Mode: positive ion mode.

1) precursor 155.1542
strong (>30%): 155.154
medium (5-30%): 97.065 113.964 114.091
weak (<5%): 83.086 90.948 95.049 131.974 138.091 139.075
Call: Small ions: 83.086 C6H11+. Formula: undetermined. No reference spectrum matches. RT = 2.6 min

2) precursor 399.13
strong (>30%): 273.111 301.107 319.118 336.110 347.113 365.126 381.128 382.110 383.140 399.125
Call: Reads as metal adduct ion. RT = 2.6 min

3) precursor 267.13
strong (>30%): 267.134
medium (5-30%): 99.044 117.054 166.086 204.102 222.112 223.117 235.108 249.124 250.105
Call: Small ions: 117.054 C5H9O3+. Formula: undetermined. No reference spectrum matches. RT = 2.5 min

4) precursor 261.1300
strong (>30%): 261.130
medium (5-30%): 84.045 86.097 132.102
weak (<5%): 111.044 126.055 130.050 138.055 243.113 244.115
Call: Formula: undetermined. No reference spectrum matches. RT = 2.5 min

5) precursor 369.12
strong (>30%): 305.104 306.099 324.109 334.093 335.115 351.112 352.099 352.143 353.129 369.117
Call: Reads as metal adduct ion. RT = 2.7 min

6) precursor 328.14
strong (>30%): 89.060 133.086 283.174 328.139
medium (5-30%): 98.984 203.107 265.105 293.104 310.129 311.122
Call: Small ions: 89.060 C4H9O2+. Commonly read as 89.060 (polyethylene glycol unit), though other structures fit. Formula: undetermined. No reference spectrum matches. RT = 2.6 min

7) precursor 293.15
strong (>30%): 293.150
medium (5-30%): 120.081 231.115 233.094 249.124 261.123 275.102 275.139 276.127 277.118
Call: Small ions: 120.081 C8H10N+. Commonly read as 120.081 (phenylalanine immonium), though other structures fit. Formula: undetermined. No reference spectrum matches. RT = 2.5 min

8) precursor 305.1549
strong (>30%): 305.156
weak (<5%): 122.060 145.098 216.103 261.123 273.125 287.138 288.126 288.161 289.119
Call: Formula: undetermined. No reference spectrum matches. RT = 2.8 min

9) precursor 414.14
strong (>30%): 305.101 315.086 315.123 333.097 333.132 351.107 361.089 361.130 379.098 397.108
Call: Reads as metal adduct ion. RT = 2.8 min

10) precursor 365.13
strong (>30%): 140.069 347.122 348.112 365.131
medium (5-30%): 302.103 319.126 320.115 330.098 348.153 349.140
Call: Formula: undetermined. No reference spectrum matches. RT = 2.6 min

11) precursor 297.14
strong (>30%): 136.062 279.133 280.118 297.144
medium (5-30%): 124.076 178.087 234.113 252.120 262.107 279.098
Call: Formula: undetermined. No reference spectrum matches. RT = 2.6 min

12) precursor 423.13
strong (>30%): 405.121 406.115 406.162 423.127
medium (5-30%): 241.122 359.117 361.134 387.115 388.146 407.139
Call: Formula: undetermined. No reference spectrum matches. RT = 2.8 min

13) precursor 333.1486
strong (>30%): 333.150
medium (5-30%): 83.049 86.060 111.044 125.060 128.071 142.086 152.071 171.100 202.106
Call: Small ions: 86.060 C4H8NO+. Formula: undetermined. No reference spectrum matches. RT = 2.7 min

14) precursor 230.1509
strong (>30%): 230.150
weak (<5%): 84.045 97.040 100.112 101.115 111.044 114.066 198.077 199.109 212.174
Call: Small ions: 100.112 C6H14N+, 97.040 C4H5N2O+, 84.045 C4H6NO+. Commonly read as 84.045 (glutamate or glutamine fragment), though other structures fit. Formula: undetermined. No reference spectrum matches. RT = 2.8 min

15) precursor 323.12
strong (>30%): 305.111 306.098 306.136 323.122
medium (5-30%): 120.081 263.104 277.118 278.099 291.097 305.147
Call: Small ions: 120.081 C8H10N+. Commonly read as 120.081 (phenylalanine immonium), though other structures fit. Formula: undetermined. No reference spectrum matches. RT = 2.7 min

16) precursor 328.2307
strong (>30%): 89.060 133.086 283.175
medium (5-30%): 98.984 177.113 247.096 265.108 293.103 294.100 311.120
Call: Small ions: 89.060 C4H9O2+. Commonly read as 89.060 (polyethylene glycol unit), though other structures fit. Formula: undetermined. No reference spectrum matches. RT = 2.8 min

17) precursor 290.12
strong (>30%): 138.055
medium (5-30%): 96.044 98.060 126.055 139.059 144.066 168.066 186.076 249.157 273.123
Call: Formula: undetermined. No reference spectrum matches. RT = 2.6 min

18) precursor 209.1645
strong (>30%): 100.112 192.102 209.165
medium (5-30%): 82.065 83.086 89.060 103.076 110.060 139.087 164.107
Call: Small ions: 100.112 C6H14N+, 83.086 C6H11+, 82.065 C5H8N+. Formula: undetermined. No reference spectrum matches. RT = 2.6 min

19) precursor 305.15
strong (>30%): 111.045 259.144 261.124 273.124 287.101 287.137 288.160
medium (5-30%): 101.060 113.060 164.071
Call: Formula: undetermined. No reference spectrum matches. RT = 2.5 min

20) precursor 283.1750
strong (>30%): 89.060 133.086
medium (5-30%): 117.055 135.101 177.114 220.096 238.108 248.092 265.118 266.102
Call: Small ions: 135.101 C6H15O3+, 89.060 C4H9O2+. Commonly read as 89.060 (polyethylene glycol unit), though other structures fit. Formula: undetermined. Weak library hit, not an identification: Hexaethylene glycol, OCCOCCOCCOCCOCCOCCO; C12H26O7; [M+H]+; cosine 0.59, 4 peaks. RT = 2.6 min

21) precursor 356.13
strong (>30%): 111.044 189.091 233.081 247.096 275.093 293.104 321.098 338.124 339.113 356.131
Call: Reads as metal adduct ion. RT = 2.6 min

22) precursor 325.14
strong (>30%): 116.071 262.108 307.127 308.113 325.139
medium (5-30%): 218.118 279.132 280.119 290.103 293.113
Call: Small ions: 116.071 C5H10NO2+. Formula: undetermined. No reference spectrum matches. RT = 2.6 min

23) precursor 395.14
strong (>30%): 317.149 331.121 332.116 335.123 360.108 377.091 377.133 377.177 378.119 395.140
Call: Likely calcium adduct ion: CaC13H29N3O6S+. This scan alone may not settle the call. RT = 2.5 min

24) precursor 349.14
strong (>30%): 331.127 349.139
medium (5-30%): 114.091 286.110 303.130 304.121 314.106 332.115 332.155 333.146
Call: Formula: undetermined. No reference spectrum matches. RT = 2.6 min

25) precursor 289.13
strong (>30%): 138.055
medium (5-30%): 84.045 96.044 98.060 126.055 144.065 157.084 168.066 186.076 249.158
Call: Small ions: 144.065 C6H10NO3+, 84.045 C4H6NO+. Formula: undetermined. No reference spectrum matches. RT = 2.5 min

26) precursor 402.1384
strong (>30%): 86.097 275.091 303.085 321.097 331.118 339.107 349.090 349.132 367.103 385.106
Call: Small ions: 86.097 C5H12N+. Commonly read as 86.097 (leucine or isoleucine immonium), though other structures fit. Formula: undetermined. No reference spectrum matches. RT = 2.5 min

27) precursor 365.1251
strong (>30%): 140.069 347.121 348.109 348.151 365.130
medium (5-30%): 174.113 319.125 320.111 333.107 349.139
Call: Formula: undetermined. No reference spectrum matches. RT = 2.8 min

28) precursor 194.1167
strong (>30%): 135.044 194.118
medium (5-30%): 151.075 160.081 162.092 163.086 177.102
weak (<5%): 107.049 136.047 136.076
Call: Formula: undetermined. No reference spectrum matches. RT = 2.7 min

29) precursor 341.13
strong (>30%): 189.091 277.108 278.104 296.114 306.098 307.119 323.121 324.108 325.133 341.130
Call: Reads as metal adduct ion. RT = 2.8 min

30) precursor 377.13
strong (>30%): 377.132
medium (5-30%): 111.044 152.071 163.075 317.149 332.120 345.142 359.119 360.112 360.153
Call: Small ions: 152.071 C8H10NO2+. Formula: undetermined. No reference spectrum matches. RT = 2.8 min

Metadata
Source given for the study: environmental samples
Mass spectrometer: Q Exactive
Study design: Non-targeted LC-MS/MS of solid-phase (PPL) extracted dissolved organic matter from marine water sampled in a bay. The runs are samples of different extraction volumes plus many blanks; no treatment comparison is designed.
Preparation in this study: Seawater extracted on PPL solid-phase cartridges, eluted with methanol; LC-MS/MS in positive mode on a Q Exactive.
This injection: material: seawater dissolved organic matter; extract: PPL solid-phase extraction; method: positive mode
Project: Marine DOM Hawaii K-Bay Survey
